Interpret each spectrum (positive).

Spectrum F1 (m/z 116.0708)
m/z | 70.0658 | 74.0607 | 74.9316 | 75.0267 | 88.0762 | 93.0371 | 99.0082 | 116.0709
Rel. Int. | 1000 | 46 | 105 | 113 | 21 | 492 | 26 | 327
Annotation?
[M+H]+ of C5H9NO2, probably Proline, O=C(O)C1CCCN1. Likely class: Carboxylic acids and derivatives. Confidence 0.72. Retention time: 5.3 min.
Peak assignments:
116.0709 C5H10NO2+ (precursor)
74.0607 C3H8NO+ (loss of C2H2O)
70.0658 C4H8N+ pyrrolinium (proline/pyrrolidine immonium)
Structure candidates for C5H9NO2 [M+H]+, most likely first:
Proline, O=C(O)C1CCCN1, p=0.72
2-(prop-1-enylamino)acetic acid, CC=CNCC(=O)O, p=0.11
2-iminopentanoic acid, CCCC(=N)C(=O)O, p=0.03
other, p=0.14

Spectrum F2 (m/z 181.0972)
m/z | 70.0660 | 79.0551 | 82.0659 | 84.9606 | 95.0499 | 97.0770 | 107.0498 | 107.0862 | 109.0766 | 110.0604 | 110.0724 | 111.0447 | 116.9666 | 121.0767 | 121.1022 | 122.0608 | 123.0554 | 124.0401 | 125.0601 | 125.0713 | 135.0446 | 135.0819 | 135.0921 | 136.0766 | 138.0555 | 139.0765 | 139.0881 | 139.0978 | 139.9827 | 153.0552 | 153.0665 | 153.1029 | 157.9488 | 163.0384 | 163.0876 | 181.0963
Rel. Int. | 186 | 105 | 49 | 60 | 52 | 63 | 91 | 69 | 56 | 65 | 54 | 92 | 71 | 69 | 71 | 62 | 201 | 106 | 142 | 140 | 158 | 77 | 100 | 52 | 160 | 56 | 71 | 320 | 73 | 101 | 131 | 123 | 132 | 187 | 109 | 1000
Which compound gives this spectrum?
Ion formula probably C9H13N2O2+. Confidence 0.63. Retention time: 5.3 min.
Peak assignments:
181.0963 C9H13N2O2+ (precursor)
163.0876 C9H11N2O+ (loss of H2O)
153.1029 C8H13N2O+ (loss of CO)
153.0665 C7H9N2O2+ (loss of C2H4)
139.0765 C8H11O2+ (loss of CH2N2)
138.0555 C7H8NO2+ (loss of C2H5N)
136.0766 C8H10NO+ (loss of CH3NO)
135.0921 C8H11N2+ (loss of CH2O2)
135.0446 C8H7O2+ (loss of CH6N2)
125.0713 C6H9N2O+ (loss of C3H4O)
125.0601 C7H9O2+ (loss of C2H4N2)
124.0401 C6H6NO2+ (loss of C3H7N)
123.0554 C6H7N2O+ (loss of C3H6O)
122.0608 C7H8NO+ (loss of C2H5NO)
121.0767 C7H9N2+ (loss of C2H4O2)
111.0447 C6H7O2+ (loss of C3H6N2)
110.0604 C6H8NO+ (loss of C3H5NO)
109.0766 C6H9N2+ (loss of C3H4O2)
107.0862 C8H11+ (loss of CH2N2O2)
107.0498 C7H7O+ (loss of C2H6N2O)
97.0770 C5H9N2+ (loss of C4H4O2)
95.0499 C6H7O+ (loss of C3H6N2O)
82.0659 C5H8N+ (loss of C4H5NO2)
79.0551 C6H7+ (loss of C3H6N2O2)
70.0660 C4H8N+ (loss of C5H5NO2)

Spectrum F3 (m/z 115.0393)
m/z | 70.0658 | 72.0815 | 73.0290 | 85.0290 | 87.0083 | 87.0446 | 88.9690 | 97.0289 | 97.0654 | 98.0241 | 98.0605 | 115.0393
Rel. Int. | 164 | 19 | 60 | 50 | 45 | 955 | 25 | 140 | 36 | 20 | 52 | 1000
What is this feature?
Losses from the precursor: H2O to 97.0289, CO to 87.0446. By mass alone: 97.0289 C5H5O2+, 87.0446 C4H7O2+, 85.0290 C4H5O2+, 73.0290 C3H5O2+. Formula: undetermined. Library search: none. Retention time: 5.3 min.

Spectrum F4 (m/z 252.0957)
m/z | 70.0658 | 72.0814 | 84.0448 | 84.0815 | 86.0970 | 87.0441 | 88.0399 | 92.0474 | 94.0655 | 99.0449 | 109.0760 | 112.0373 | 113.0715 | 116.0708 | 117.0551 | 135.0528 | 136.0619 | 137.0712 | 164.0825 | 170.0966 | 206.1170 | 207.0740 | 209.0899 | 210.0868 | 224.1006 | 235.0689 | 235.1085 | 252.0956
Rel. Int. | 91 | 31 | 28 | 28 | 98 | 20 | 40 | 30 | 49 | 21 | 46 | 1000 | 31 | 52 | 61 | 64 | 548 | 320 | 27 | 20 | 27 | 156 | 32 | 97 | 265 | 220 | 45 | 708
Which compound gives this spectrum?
Ion formula probably C9H15N3NaO4+. This ion alone may not settle the call. Confidence 0.54. Retention time: 5.3 min.
Peak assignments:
252.0956 C9H15N3NaO4+ (precursor)
235.0689 C9H12N2NaO4+ (loss of NH3)
224.1006 C8H15N3NaO3+ (loss of CO)
207.0740 C8H12N2NaO3+ (loss of CH3NO)
137.0712 C7H9N2O+ (loss of C2H6NNaO3)
135.0528 C5H8N2NaO+ (loss of C4H7NO3)
117.0551 C5H9O3+ (loss of C4H6N3NaO)
116.0708 C5H10NO2+ (loss of C4H5N2NaO2)
112.0373 C3H7NNaO2+ (loss of C6H8N2O2)
109.0760 C6H9N2+ (loss of C3H6NNaO4)
94.0655 C6H8N+ (loss of C3H7N2NaO4)
88.0399 C3H6NO2+ (loss of C6H9N2NaO2)
86.0970 C5H12N+ (loss of C4H3N2NaO4)
70.0658 C4H8N+ (loss of C5H7N2NaO4)

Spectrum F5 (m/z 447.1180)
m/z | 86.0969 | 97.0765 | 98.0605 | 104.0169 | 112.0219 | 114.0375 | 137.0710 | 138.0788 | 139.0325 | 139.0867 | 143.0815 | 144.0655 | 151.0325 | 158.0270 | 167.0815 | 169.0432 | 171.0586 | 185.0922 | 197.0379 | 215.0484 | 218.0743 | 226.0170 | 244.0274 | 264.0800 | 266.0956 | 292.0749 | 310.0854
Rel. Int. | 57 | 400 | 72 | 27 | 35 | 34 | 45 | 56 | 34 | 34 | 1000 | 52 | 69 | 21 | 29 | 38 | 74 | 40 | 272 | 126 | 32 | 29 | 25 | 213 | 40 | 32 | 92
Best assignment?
Tentatively Cephamycin C, COC1(NC(=O)CCCC(N)C(=O)O)C(=O)N2C(C(=O)O)=C(COC(N)=O)CSC21 (C16H22N4O9S, [M+H]+). Confidence 0.69. Retention time: 5.3 min.
Peak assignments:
310.0854 C13H16N3O4S+ (loss of C3H7NO5)
266.0956 C12H16N3O2S+ (loss of C4H7NO7)
264.0800 C12H14N3O2S+ (loss of C4H9NO7)
215.0484 C8H11N2O3S+
197.0379 C8H9N2O2S+
185.0922 C8H13N2O3+
171.0586 C7H11N2OS+
151.0325 C7H7N2S+
144.0655 C6H10NO3+
143.0815 C6H11N2O2+
137.0710 C7H9N2O+
98.0605 C5H8NO+
97.0765 C5H9N2+
86.0969 C5H12N+
Structure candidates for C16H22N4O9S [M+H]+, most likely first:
Cephamycin C, COC1(NC(=O)CCCC(N)C(=O)O)C(=O)N2C(C(=O)O)=C(COC(N)=O)CSC21, p=0.69
other, p=0.31

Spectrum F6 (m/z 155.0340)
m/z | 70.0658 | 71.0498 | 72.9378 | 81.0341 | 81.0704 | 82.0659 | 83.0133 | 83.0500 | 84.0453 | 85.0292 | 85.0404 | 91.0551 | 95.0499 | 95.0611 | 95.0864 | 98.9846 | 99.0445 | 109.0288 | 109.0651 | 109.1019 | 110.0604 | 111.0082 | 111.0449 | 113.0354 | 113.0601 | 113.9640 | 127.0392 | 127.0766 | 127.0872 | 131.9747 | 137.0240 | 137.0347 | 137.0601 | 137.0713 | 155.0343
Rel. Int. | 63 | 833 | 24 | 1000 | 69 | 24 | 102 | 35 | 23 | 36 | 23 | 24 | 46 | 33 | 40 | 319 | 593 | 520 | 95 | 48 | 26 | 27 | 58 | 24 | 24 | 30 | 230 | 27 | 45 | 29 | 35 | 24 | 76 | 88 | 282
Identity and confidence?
Likely patulin, O=C1C=C2C(=CCOC2O)O1 or a close isomer (C7H6O4, [M+H]+). Confidence 0.74. Retention time: 5.4 min.
Peak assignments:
155.0343 C7H7O4+ (precursor)
127.0392 C6H7O3+ (loss of CO)
111.0449 C6H7O2+ (loss of CO2)
109.0288 C6H5O2+ (loss of CH2O2)
99.0445 C5H7O2+ (loss of C2O2)
83.0133 C4H3O2+ (loss of C3H4O2)
81.0341 C5H5O+ (loss of C2H2O3)
71.0498 C4H7O+ (loss of C3O3)
Structure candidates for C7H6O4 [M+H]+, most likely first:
patulin, O=C1C=C2C(=CCOC2O)O1, p=0.49
neopatulin, O=C1C=C2COC(O)C=C2O1, p=0.06
other, p=0.45

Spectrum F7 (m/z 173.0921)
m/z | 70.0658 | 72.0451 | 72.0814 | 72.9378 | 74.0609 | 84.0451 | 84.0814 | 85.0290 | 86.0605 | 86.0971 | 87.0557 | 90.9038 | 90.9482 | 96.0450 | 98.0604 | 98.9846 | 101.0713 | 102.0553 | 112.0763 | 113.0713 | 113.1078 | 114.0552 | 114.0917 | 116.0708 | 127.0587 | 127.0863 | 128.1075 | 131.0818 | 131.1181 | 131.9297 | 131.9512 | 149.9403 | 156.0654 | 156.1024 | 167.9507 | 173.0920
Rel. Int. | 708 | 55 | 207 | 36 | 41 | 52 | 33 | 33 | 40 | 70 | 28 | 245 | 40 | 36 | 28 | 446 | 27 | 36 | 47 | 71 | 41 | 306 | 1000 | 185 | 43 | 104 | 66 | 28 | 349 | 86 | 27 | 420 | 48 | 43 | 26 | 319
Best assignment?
Ion C7H13N2O3+, likely [M+H]+ of C7H12N2O3; structure open. Confidence 0.75. Retention time: 5.4 min.
Peak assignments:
173.0920 C7H13N2O3+ (precursor)
156.0654 C7H10NO3+ (loss of NH3)
127.0863 C6H11N2O+ (loss of CH2O2)
116.0708 C5H10NO2+ (loss of C2H3NO)
114.0917 C6H12NO+ (loss of CHNO2)
114.0552 C5H8NO2+ (loss of C2H5NO)
113.0713 C5H9N2O+ (loss of C2H4O2)
112.0763 C6H10NO+ (loss of CH3NO2)
86.0971 C5H12N+ (loss of C2HNO3)
86.0605 C4H8NO+ (loss of C3H5NO2)
84.0451 C4H6NO+ (loss of C3H7NO2)
74.0609 C3H8NO+ (loss of C4H5NO2)
72.0814 C4H10N+ (loss of C3H3NO3)
72.0451 C3H6NO+ (loss of C4H7NO2)
70.0658 C4H8N+ (loss of C3H5NO3)

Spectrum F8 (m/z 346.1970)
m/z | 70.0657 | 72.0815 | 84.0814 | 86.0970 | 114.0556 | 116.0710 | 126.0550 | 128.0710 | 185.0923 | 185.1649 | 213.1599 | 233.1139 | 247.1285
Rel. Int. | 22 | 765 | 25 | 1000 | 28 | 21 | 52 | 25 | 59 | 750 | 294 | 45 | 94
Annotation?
Ion C15H28N3O6+, likely [M+H]+ of C15H27N3O6; structure open. Likely class: Polypeptides. Confidence 0.96. Retention time: 5.4 min.
Peak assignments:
247.1285 C10H19N2O5+ (loss of C5H9NO)
233.1139 C9H17N2O5+ (loss of C6H11NO)
213.1599 C11H21N2O2+ (loss of C4H7NO4)
185.1649 C10H21N2O+ (loss of C5H7NO5)
185.0923 C8H13N2O3+ (loss of C7H15NO3)
126.0550 C6H8NO2+
86.0970 C5H12N+
72.0815 C4H10N+
Structure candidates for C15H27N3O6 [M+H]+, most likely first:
Leu-Val-Asp, CC(C)CC(N)C(=O)NC(C(=O)NC(CC(=O)O)C(=O)O)C(C)C, p=0.30
Ile-Val-Asp, CCC(C)C(N)C(=O)NC(C(=O)NC(CC(=O)O)C(=O)O)C(C)C, p=0.10
other, p=0.60

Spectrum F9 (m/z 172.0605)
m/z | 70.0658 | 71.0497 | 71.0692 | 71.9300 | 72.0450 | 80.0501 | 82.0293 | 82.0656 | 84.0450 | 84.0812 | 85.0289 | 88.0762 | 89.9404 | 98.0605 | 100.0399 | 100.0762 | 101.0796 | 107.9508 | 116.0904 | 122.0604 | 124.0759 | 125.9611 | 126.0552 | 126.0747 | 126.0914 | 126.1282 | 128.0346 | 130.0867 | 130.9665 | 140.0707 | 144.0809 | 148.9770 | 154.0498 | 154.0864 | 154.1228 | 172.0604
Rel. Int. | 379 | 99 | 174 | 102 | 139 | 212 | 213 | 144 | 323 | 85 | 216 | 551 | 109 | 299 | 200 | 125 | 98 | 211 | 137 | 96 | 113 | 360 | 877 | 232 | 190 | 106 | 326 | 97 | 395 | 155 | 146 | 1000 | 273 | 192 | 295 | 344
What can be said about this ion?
The ion is C7H10NO4+. Confidence 0.99. Retention time: 5.4 min.
Peak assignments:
172.0604 C7H10NO4+ (precursor)
154.0498 C7H8NO3+ (loss of H2O)
128.0346 C5H6NO3+ (loss of C2H4O)
126.0552 C6H8NO2+ (loss of CH2O2)
100.0762 C5H10NO+ (loss of C2O3)
100.0399 C4H6NO2+ (loss of C3H4O2)
98.0605 C5H8NO+ (loss of C2H2O3)
88.0762 C4H10NO+ (loss of C3O3)
85.0289 C4H5O2+ (loss of C3H5NO2)
84.0812 C5H10N+ (loss of C2O4)
84.0450 C4H6NO+ (loss of C3H4O3)
82.0656 C5H8N+ (loss of C2H2O4)
82.0293 C4H4NO+ (loss of C3H6O3)
80.0501 C5H6N+ (loss of C2H4O4)
72.0450 C3H6NO+ (loss of C4H4O3)
71.0497 C4H7O+ (loss of C3H3NO3)
70.0658 C4H8N+ (loss of C3H2O4)
Structure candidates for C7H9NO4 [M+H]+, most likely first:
2-(ethynylamino)pentanedioic acid, C#CNC(CCC(=O)O)C(=O)O, p=0.13
other, p=0.87

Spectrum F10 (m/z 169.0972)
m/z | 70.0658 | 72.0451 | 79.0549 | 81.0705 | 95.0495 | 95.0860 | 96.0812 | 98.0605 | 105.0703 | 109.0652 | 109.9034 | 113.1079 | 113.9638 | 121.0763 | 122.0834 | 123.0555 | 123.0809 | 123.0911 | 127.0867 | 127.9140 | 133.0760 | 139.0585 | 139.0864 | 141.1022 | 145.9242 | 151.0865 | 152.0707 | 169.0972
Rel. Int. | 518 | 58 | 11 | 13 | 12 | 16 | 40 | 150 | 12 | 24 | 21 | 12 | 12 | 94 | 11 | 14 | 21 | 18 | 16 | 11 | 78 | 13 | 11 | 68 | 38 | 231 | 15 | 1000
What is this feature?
Ion C8H13N2O2+, likely [M+H]+ of C8H12N2O2; structure open. Confidence 0.72. Retention time: 5.4 min.
Peak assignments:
169.0972 C8H13N2O2+ (precursor)
151.0865 C8H11N2O+ (loss of H2O)
141.1022 C7H13N2O+ (loss of CO)
133.0760 C8H9N2+ (loss of 2 H2O)
121.0763 C7H9N2+ (loss of CH4O2)
109.0652 C7H9O+ (loss of CH4N2O)
98.0605 C5H8NO+ (loss of C3H5NO)
96.0812 C6H10N+ (loss of C2H3NO2)
72.0451 C3H6NO+ (loss of C5H7NO)
70.0658 C4H8N+ (loss of C4H5NO2)
Structure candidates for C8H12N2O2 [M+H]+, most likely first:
Cyclo(-Ala-Pro), CC1N=C(O)C2CCCN2C1=O, p=0.33
N-ethenyl-N-[2-[ethenyl(formyl)amino]ethyl]formamide, C=CN(C=O)CCN(C=C)C=O, p=0.03
3-[2-[[(Z)-3-oxoprop-1-enyl]amino]ethylamino]prop-2-enal, O=CC=CNCCNC=CC=O, p=0.03
other, p=0.61

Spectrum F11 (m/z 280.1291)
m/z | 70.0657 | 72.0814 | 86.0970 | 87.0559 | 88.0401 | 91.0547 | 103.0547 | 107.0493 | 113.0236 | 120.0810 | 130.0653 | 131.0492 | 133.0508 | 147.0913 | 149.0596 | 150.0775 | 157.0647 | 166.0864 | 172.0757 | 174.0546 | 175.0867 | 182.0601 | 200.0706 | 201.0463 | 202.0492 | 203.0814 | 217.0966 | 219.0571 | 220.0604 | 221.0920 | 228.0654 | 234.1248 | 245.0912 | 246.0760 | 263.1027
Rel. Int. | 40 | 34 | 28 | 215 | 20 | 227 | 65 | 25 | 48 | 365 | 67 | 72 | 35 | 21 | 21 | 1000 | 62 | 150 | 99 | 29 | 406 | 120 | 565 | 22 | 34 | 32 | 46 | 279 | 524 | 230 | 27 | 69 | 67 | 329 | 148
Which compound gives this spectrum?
Likely asparaginyl-phenylalanine, NC(=O)CC(N)C(=O)NC(Cc1ccccc1)C(=O)O or a close isomer (C13H17N3O4, [M+H]+). Likely class: Carboxylic acids and derivatives. Confidence 0.88. Retention time: 5.4 min.
Peak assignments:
263.1027 C13H15N2O4+ (loss of NH3)
234.1248 C12H16N3O2+ (loss of CH2O2)
221.0920 C11H13N2O3+ (loss of C2H5NO)
220.0604 C11H10NO4+ (loss of C2H8N2)
217.0966 C12H13N2O2+ (loss of CH5NO2)
200.0706 C12H10NO2+ (loss of CH8N2O2)
182.0601 C12H8NO+ (loss of CH10N2O3)
175.0867 C10H11N2O+ (loss of C3H7NO3)
172.0757 C11H10NO+ (loss of C2H8N2O3)
166.0864 C9H12NO2+ (loss of C4H6N2O2)
157.0647 C11H9O+ (loss of C2H9N3O3)
131.0492 C9H7O+ (loss of C4H11N3O3)
130.0653 C9H8N+ (loss of C4H10N2O4)
120.0810 C8H10N+ (loss of C5H8N2O4)
113.0236 C5H5O3+ (loss of C8H13N3O)
103.0547 C8H7+ (loss of C5H11N3O4)
91.0547 C7H7+ (loss of C6H11N3O4)
87.0559 C3H7N2O+ (loss of C10H11NO3)
Structure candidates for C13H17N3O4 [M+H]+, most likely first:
asparaginyl-phenylalanine, NC(=O)CC(N)C(=O)NC(Cc1ccccc1)C(=O)O, p=0.88
other, p=0.12

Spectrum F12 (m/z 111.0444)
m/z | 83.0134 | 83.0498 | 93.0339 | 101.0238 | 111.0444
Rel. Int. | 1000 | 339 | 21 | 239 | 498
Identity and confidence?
Ion formula probably C6H7O2+. Confidence 0.68. Retention time: 5.4 min.
Peak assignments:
111.0444 C6H7O2+ (precursor)
83.0498 C5H7O+ (loss of CO)
83.0134 C4H3O2+ (loss of C2H4)

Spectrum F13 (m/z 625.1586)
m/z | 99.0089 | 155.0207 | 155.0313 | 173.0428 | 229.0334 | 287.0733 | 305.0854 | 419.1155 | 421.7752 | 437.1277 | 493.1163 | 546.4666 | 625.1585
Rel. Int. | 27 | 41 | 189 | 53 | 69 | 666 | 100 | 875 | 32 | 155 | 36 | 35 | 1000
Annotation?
Ion formula probably C22H34NaO19+. Retention time: 5.5 min.

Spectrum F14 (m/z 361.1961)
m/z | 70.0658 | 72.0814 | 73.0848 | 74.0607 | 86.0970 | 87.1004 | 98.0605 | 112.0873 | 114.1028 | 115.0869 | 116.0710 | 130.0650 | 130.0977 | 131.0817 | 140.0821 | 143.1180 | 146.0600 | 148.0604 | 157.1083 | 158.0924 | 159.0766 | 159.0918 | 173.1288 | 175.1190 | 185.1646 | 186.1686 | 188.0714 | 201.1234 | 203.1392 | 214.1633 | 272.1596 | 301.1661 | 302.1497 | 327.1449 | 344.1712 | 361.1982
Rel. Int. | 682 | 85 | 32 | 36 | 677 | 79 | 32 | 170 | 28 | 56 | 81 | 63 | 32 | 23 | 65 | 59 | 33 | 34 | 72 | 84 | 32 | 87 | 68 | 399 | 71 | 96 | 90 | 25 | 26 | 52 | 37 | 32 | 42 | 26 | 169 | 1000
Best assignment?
Losses from the precursor: NH3 to 344.1712, C6H8O6 to 185.1646. By mass alone: 173.1288 C8H17N2O2+, 159.0918 C10H11N2+, 158.0924 C6H12N3O2+, 157.1083 C6H13N4O+, 143.1180 C7H15N2O+, 140.0821 C6H10N3O+, 130.0650 C9H8N+, 116.0710 C5H10NO2+, 115.0869 C5H11N2O+, 112.0873 C5H10N3+, 86.0970 C5H12N+, 74.0607 C3H8NO+, 72.0814 C4H10N+. Often a marker: 86.0970 (leucine or isoleucine immonium); isomers are possible. Formula: undetermined. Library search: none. Retention time: 5.5 min.

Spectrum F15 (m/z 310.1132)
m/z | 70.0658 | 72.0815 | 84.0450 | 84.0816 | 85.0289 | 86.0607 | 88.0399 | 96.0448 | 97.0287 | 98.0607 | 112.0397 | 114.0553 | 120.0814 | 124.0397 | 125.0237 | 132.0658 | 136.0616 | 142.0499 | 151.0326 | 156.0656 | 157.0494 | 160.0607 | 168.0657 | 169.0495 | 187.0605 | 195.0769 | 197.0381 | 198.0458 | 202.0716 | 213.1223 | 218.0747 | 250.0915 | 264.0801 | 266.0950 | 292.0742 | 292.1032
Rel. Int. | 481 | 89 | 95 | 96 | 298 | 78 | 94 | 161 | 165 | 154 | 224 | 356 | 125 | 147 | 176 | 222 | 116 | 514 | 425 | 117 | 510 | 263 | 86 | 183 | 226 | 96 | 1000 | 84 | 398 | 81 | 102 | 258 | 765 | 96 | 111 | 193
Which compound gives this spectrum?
Ion C11H20NO9+, likely [M+H]+ of C11H19NO9; structure open. Confidence 0.90. Retention time: 5.5 min.
Peak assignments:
292.1032 C11H18NO8+ (loss of H2O)
202.0716 C8H12NO5+ (loss of C3H8O4)
187.0605 C8H11O5+ (loss of C3H9NO4)
169.0495 C8H9O4+ (loss of C3H11NO5)
168.0657 C8H10NO3+ (loss of C3H10O6)
160.0607 C6H10NO4+ (loss of C5H10O5)
157.0494 C7H9O4+ (loss of C4H11NO5)
156.0656 C7H10NO3+ (loss of C4H10O6)
142.0499 C6H8NO3+ (loss of C5H12O6)
136.0616 C4H10NO4+ (loss of C7H10O5)
132.0658 C5H10NO3+ (loss of C6H10O6)
125.0237 C6H5O3+ (loss of C5H15NO6)
124.0397 C6H6NO2+ (loss of C5H14O7)
120.0814 C8H10N+ (loss of C3H10O9)
114.0553 C5H8NO2+ (loss of C6H12O7)
112.0397 C5H6NO2+ (loss of C6H14O7)
98.0607 C5H8NO+
97.0287 C5H5O2+
96.0448 C5H6NO+
88.0399 C3H6NO2+
86.0607 C4H8NO+
85.0289 C4H5O2+
84.0816 C5H10N+
84.0450 C4H6NO+
72.0815 C4H10N+
70.0658 C4H8N+

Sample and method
Species: Streptomyces clavuligerus
Strain: ATCC 27064
Study: Streptomyces clavuligerus Lab
Tags: Specialized metabolites
